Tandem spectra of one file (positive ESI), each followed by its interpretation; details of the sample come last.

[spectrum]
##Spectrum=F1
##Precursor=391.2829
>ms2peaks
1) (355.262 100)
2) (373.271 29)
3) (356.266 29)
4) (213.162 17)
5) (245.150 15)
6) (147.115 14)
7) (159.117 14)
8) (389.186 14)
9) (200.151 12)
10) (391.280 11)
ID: [M+H-H2O]+ of C24H40O5; probably cholic acid, CC(CCC(=O)O)C1CCC2C3C(O)CC4CC(O)CCC4(C)C3CC(O)C12C or a near isomer. (p = 0.89). Eluted at 286 s.
Candidates for C24H40O5 [M+H-H2O]+, with the chance of each: cholic acid, CC(CCC(=O)O)C1CCC2C3C(O)CC4CC(O)CCC4(C)C3CC(O)C12C, p=0.17 | avicholic acid, CC(CCC(=O)O)C1C(O)CC2C3C(O)CC4CC(O)CCC4(C)C3CCC21C, p=0.06 | 3alpha,12alpha,15alpha-Trihydroxy-5beta-cholan-24-oic Acid, CC(CCC(=O)O)C1CC(O)C2C3CCC4CC(O)CCC4(C)C3CC(O)C12C, p=0.05 | Cygnocholic acid, CC(CCC(=O)O)C1CC(O)C2C3C(O)CC4CC(O)CCC4(C)C3CCC12C, p=0.05 | 1,3,12-Trihydroxycholan-24-oic acid, CC(CCC(=O)O)C1CCC2C3CCC4CC(O)CC(O)C4(C)C3CC(O)C12C, p=0.04 | something else, p=0.63
Assigned peaks: 391.280 C24H39O4+ precursor | 373.271 C24H37O3+ | 355.262 C24H35O2+ | 213.162 C16H21+ | 159.117 C12H15+ | 147.115 C11H15+

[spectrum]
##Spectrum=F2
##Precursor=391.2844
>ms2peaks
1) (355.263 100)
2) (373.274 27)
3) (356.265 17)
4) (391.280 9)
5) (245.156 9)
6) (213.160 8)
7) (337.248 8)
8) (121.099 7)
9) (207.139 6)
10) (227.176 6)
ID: Ion formula C24H39O4+; adduct and structure open. This scan alone may not settle the call. (p = 0.98). Eluted at 286 s.
Assigned peaks: 391.280 C24H39O4+ precursor | 373.274 C24H37O3+ | 355.263 C24H35O2+ | 207.139 C13H19O2+

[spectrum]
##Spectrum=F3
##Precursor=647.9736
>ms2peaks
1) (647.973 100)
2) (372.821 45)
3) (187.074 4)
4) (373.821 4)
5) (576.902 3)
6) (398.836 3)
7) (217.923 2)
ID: Reads as inorganic or metal-containing ion. (p = 0.80). Eluted at 269 s.

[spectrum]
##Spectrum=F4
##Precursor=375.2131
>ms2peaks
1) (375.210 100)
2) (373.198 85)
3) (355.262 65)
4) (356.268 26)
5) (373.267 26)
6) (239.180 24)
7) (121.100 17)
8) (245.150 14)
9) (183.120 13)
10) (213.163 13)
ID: Tentative composition C20H32NaO5+. Eluted at 284 s.

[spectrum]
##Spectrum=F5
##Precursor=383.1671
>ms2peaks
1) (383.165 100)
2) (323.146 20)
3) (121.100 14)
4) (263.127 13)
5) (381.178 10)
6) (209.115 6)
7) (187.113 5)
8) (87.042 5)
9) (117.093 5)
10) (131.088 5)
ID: Tentative composition C17H28NaO8+. This scan alone may not settle the call. (p = 0.67). Eluted at 282 s.
Assigned peaks: 383.165 C17H28NaO8+ precursor | 323.146 C15H24NaO6+ | 187.113 C13H15O+

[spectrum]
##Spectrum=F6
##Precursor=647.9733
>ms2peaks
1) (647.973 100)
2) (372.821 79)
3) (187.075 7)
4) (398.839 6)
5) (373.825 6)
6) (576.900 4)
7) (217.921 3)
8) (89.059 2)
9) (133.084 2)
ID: Reads as inorganic or metal-containing ion. (p = 0.80). Eluted at 267 s.

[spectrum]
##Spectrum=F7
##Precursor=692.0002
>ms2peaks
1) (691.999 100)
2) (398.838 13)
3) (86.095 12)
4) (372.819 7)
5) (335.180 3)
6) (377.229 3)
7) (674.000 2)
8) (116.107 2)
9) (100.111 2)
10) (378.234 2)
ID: By mass alone: 100.111 C6H14N+, 86.095 C5H12N+. Eluted at 288 s.

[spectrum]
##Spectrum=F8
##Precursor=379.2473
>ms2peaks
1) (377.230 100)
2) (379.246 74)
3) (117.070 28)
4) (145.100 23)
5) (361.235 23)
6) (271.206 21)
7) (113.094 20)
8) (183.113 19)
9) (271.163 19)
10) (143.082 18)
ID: Tentative composition C22H35O5+. Eluted at 275 s.

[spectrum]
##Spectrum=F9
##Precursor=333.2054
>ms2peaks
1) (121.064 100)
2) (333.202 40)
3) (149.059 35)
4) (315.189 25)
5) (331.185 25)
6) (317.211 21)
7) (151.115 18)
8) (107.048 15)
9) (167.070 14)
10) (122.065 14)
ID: Ion C20H29O4+, likely [M+H]+ of C20H28O4; structure open. (p = 0.78). Eluted at 278 s.
Assigned peaks: 333.202 C20H29O4+ precursor | 167.070 C9H11O3+ | 149.059 C9H9O2+ | 121.064 C8H9O+ | 107.048 C7H7O+

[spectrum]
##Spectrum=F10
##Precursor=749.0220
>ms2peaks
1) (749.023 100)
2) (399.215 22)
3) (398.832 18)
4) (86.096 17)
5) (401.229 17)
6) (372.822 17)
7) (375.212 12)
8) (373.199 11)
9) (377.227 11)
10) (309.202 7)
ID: By mass alone: 86.096 C5H12N+. Eluted at 267 s.

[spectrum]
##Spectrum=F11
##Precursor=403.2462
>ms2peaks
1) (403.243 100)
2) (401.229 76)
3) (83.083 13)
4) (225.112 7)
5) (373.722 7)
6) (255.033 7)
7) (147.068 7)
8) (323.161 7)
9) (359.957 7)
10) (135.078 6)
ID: Ion formula C24H35O5+; adduct and structure open. This scan alone may not settle the call. Eluted at 274 s.

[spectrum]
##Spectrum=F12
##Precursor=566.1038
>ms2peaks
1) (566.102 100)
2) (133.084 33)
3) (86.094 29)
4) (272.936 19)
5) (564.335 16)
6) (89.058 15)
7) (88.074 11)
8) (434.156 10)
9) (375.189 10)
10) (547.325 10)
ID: By mass alone: 89.058 C4H9O2+, 88.074 C4H10NO+. Eluted at 272 s.

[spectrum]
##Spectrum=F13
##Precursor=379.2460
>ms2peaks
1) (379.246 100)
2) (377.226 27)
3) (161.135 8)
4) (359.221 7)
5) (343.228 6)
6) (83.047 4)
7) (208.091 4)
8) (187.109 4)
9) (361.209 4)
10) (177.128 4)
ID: Mass differences fit 2 H2O to 343.228. Eluted at 279 s.

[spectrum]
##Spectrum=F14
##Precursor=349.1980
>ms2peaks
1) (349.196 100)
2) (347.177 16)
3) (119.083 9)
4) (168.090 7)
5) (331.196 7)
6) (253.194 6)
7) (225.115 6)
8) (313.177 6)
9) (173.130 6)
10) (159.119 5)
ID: Tentative composition C20H29O5+. This scan alone may not settle the call. Eluted at 277 s.

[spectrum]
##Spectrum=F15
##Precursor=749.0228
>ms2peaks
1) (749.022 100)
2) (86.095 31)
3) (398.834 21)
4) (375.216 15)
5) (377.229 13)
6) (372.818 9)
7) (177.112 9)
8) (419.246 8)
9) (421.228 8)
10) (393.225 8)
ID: By mass alone: 86.095 C5H12N+. Eluted at 270 s.

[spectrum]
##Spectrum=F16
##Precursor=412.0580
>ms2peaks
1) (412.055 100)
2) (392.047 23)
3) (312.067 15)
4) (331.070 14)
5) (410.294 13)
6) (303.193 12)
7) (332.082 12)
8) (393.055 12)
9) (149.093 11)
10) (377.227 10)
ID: Ion C17H13F3N3O4S+, likely [M+H]+ of C17H12F3N3O4S; structure open. Eluted at 281 s.

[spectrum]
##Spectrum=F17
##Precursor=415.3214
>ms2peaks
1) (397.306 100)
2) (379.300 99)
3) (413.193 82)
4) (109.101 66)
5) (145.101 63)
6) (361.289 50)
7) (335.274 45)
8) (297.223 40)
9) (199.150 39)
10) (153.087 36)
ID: Tentative composition C27H43O3+. Eluted at 276 s.

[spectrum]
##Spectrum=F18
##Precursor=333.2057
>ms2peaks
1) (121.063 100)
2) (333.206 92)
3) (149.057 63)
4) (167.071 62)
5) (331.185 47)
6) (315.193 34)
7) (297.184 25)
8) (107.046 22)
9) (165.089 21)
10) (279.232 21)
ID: Ion C20H29O4+, likely [M+H]+ of C20H28O4; structure open. (p = 0.79). Eluted at 283 s.
Assigned peaks: 333.206 C20H29O4+ precursor | 315.193 C20H27O3+ | 297.184 C20H25O2+ | 167.071 C9H11O3+ | 165.089 C10H13O2+ | 121.063 C8H9O+

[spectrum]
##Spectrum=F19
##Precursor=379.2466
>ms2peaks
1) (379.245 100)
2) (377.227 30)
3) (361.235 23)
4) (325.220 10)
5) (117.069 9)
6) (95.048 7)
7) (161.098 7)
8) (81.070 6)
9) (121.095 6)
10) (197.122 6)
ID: Tentative composition C22H35O5+. This ion alone may not settle the call. Eluted at 277 s.

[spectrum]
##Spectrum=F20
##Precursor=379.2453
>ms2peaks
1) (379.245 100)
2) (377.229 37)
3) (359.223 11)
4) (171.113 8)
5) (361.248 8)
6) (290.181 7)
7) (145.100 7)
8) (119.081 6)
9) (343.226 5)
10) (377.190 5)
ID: Tentative composition C22H35O5+. This ion alone may not settle the call. Eluted at 278 s.

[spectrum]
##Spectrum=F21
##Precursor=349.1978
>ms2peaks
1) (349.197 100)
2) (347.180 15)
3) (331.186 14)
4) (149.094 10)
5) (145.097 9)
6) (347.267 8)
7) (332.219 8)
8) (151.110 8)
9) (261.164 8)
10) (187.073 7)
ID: Tentative composition C20H29O5+. This scan alone may not settle the call. Eluted at 283 s.

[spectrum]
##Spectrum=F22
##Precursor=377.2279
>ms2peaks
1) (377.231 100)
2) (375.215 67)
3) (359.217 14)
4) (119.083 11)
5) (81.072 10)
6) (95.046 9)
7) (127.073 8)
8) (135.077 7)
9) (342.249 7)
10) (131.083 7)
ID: Tentative composition C22H33O5+. This scan alone may not settle the call. Eluted at 266 s.

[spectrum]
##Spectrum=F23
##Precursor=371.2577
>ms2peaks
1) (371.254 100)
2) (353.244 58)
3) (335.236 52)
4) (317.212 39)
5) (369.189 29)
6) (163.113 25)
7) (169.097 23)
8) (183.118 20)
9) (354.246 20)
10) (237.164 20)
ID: Tentative composition C24H35O3+. Eluted at 268 s.

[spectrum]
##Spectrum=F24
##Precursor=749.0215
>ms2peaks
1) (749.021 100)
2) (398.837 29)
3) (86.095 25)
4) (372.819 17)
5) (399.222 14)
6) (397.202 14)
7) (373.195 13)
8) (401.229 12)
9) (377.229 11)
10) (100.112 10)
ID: By mass alone: 100.112 C6H14N+, 86.095 C5H12N+. Eluted at 269 s.

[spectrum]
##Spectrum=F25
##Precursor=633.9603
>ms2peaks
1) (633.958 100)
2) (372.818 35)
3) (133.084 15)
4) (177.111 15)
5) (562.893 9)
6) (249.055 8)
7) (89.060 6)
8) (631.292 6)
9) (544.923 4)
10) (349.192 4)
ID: By mass alone: 89.060 C4H9O2+. Eluted at 272 s.

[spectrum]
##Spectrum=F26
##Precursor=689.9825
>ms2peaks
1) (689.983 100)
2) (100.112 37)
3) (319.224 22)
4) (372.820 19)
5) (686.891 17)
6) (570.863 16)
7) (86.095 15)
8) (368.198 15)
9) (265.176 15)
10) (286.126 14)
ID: By mass alone: 100.112 C6H14N+, 86.095 C5H12N+. Eluted at 273 s.

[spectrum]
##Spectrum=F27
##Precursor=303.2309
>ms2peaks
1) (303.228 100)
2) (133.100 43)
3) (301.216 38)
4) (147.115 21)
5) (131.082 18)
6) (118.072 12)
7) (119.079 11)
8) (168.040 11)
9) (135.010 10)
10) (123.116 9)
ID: Ion formula C20H31O2+; adduct and structure open. Eluted at 265 s.

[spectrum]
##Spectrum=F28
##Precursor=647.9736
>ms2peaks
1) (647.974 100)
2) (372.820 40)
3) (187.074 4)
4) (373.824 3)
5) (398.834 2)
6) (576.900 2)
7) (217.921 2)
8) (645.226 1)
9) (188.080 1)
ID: Reads as inorganic or metal-containing ion. (p = 0.80). Eluted at 268 s.

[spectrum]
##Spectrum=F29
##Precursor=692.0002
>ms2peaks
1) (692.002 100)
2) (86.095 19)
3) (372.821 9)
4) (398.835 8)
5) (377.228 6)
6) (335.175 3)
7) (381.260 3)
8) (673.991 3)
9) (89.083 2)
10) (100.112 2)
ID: Mass differences fit H2O to 673.991. By mass alone: 100.112 C6H14N+, 86.095 C5H12N+. Eluted at 287 s.

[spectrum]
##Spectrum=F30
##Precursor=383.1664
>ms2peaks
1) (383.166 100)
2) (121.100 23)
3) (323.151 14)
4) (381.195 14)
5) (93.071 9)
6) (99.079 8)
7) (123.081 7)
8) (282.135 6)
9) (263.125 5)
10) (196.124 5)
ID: Tentative composition C17H28NaO8+. This scan alone may not settle the call. Eluted at 282 s.

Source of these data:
Organism: Homo sapiens
MS platform: maXis
Study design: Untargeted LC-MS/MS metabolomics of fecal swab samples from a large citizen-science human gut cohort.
Clinical group: unhealthy (not otherwise specified)
Material: feces
Extract: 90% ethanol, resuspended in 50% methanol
Study: AmericanGut3K dataset
Repository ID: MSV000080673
